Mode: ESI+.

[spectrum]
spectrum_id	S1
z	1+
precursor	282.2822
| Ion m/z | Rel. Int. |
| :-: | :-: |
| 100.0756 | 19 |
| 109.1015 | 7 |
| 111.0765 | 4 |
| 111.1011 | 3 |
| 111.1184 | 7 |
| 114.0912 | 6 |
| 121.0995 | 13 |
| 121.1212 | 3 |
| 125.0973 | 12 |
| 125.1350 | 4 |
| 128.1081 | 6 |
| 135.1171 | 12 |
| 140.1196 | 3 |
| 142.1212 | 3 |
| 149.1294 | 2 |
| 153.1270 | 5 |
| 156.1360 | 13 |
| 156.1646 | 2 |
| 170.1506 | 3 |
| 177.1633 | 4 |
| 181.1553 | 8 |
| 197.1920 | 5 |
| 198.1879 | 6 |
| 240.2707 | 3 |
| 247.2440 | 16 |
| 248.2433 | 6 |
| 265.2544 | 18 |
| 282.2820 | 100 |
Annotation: Neutral losses: NH3 to 265.2544, H2O + NH3 to 247.2440, C2H2O to 240.2707. No formula scored well. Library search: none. RT 5.2 min.

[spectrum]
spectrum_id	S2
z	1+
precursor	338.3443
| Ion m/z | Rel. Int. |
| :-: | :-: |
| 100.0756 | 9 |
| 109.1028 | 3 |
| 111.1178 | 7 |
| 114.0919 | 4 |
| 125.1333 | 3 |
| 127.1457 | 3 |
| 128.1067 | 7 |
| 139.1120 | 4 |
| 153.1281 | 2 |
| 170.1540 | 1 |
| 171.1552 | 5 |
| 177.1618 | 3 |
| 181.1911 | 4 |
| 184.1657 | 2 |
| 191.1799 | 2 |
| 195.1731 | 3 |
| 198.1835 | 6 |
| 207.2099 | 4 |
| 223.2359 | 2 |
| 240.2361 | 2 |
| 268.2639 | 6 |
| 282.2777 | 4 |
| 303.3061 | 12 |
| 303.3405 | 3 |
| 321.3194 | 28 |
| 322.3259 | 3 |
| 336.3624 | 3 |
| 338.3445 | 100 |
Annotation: Neutral losses: H2O + NH3 to 303.3061. By mass alone: 153.1281 C10H17O+, 125.1333 C9H17+, 114.0919 C6H12NO+, 111.1178 C8H15+. No formula scored well. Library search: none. RT 6.1 min.

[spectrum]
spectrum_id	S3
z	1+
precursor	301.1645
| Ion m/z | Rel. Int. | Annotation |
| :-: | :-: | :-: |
| 163.0750 | 100 |  |
| 163.2480 | 4 |  |
| 164.0775 | 24 |  |
| 177.0874 | 10 | C6H13N2O4+ loss of C5H8N4 |
Annotation: Ion C11H21N6O4+, likely [M+H]+ of C11H20N6O4; structure open. This scan alone may not settle the call. (p = 0.88). RT 2.1 min.
Possible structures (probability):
  COCNc1nc(N(CO)COC)nc(N(CO)COC)n1 as [M+H-H2O]+ 15%
  COCNc1nc(NC(C)=O)nc(N(COC)COC)n1 as [M+H]+ 6%
  COCN(CO)c1nc(NCO)nc(N(COC)COC)n1 as [M+H-H2O]+ 5%
  COCNc1nc(N(C)COC)nc(N(C=O)COC)n1 as [M+H]+ 3%
  something else 71%

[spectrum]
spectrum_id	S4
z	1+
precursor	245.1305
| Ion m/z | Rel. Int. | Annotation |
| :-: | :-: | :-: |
| 103.0548 | 65 | C8H7+ loss of C6H10N2O2 |
| 103.0778 | 7 |  |
| 103.0900 | 5 |  |
| 118.0683 | 21 |  |
| 120.0791 | 56 |  |
| 132.0816 | 33 | C9H10N+ loss of C5H7NO2 |
| 152.8250 | 6 |  |
| 153.0683 | 54 |  |
| 153.9254 | 6 |  |
| 154.0728 | 100 | C7H10N2O2+• |
| 154.1701 | 5 |  |
| 172.1063 | 6 |  |
Annotation: Tentatively cyclo(L-Phe-D-Pro), O=C1NC(Cc2ccccc2)C(=O)N2CCCC12 or a related isomer (C14H16N2O2, [M+H]+). This scan alone may not settle the call. (p = 0.60). RT 2.1 min.
Possible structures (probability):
  cyclo(L-Phe-D-Pro), O=C1NC(Cc2ccccc2)C(=O)N2CCCC12 as [M+H]+ 60%
  Prolylyphenylalanine, O=C(O)C(Cc1ccccc1)NC(=O)C1CCCN1 as [M+H-H2O]+ 4%
  CC=C1C(O)=NC(Cc2ccccc2)C(=O)N1C as [M+H]+ (in silico) 4%
  something else 32%

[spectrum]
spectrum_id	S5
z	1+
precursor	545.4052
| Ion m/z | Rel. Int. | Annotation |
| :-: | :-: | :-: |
| 177.0899 | 17 | C11H13O2+ |
| 207.1002 | 100 | C12H15O3+ |
| 253.1413 | 10 |  |
| 283.1529 | 36 |  |
| 284.1514 | 4 |  |
| 329.1910 | 13 | C13H25N6O4+ |
| 437.3240 | 14 | C24H43N3O4+• |
Annotation: Ion C26H53N6O6+, likely [M+H]+ of C26H52N6O6; structure open. (p = 0.80). RT 5.8 min.
Possible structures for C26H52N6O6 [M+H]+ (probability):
  CCCCCCCCCCCCOCN(COC)c1nc(N(COC)COC)nc(N(COC)COC)n1 (in silico) 22%
  something else 78%

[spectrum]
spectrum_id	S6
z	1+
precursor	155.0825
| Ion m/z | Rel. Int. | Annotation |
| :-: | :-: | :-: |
| 127.0501 | 12 | C5H7N2O2+ loss of C2H4 |
| 127.0867 | 3 | C6H11N2O+ loss of CO |
| 155.0809 | 100 | C7H11N2O2+ (precursor) |
Annotation: Ion C7H11N2O2+, likely [M+H]+ of C7H10N2O2; structure open. This scan alone may not settle the call. (p = 0.72). RT 0.5 min.
Possible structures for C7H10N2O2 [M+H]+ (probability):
  THAZ, O=c1[nH]oc2c1CCNCC2 11%
  something else 89%

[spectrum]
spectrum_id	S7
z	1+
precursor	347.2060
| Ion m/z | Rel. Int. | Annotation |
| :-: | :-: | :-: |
| 163.0735 | 39 |  |
| 177.0895 | 6 |  |
| 207.0991 | 8 |  |
| 209.1131 | 5 | C7H17N2O5+ loss of C6H10N4 |
| 239.1271 | 100 | C11H17N3O3+• |
| 240.1297 | 9 |  |
| 283.1531 | 12 |  |
| 315.1806 | 47 |  |
Annotation: Tentatively COCNc1nc(N(COC)COC)nc(N(COC)COC)n1 (C13H26N6O5, [M+H]+). (p = 0.67). RT 2.4 min.
Possible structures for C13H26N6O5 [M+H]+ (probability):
  COCNc1nc(N(COC)COC)nc(N(COC)COC)n1 67%
  something else 33%

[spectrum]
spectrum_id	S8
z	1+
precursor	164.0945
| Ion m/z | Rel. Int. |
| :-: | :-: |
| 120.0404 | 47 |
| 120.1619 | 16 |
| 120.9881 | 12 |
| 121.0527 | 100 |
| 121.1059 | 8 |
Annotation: Best ion formula, uncertain: C7H10N5+. This scan alone may not settle the call. Much of the strong signal is not assigned to this ion. RT 0.6 min.

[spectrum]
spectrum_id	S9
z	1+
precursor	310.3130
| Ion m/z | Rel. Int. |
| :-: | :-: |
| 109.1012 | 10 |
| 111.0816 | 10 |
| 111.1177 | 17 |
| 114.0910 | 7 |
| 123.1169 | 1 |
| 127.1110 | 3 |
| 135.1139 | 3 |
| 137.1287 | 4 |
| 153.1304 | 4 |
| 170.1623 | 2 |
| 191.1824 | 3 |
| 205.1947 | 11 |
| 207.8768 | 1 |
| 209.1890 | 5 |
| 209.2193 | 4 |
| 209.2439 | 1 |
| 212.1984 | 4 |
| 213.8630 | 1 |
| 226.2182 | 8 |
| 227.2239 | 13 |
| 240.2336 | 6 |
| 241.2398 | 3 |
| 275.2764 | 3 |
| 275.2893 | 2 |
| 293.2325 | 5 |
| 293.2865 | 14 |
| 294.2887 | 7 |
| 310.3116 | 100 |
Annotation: The ion is C20H40NO+. This scan alone may not settle the call. RT 5.7 min.

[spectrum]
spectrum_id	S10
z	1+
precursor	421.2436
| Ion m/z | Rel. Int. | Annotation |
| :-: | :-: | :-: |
| 177.0901 | 20 | C11H13O2+ |
| 185.0818 | 5 |  |
| 207.1008 | 57 | C12H15O3+ |
| 208.1032 | 4 |  |
| 253.1452 | 6 |  |
| 283.0987 | 6 | C6H15N6O7+ loss of C10H18 |
| 283.1529 | 100 |  |
| 283.3444 | 5 |  |
| 284.1600 | 6 | C13H22N3O4+ loss of C3H11N3O3 |
| 329.1958 | 11 | C15H27N3O5+• |
| 359.2060 | 55 |  |
| 360.2180 | 6 |  |
| 381.1938 | 4 |  |
Annotation: [M+H]+ of C16H32N6O7, probably COCOCN(COC)c1nc(N(COC)COC)nc(N(COC)COC)n1. (p = 0.73). RT 2.9 min.
Possible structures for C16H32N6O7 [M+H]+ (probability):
  COCOCN(COC)c1nc(N(COC)COC)nc(N(COC)COC)n1 73%
  something else 27%

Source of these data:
Sample origin: Salinispora tropica
Mass spectrometer: 6520 Quadrupole Time-of-Flight LC/MS
Study design: Twenty-one Salinispora strains were grown in A1 medium in triplicate and extracted with ethyl acetate after 7 and 12 days of culture. The study profiles chemical diversity (chemotyping) across species and strains, with medium blanks as controls.
Preparation in this study: Cultures grown in A1 medium, extracted with ethyl acetate at day 7 and 12; LC-MS on an Agilent 6520 Q-TOF, positive ionization.
Medium: A1 medium
Time: day 7
Strain: CNB_440
Setting: isolation site: Bahamas
Extract: ethyl acetate
Title: Salinispora chemotyping project
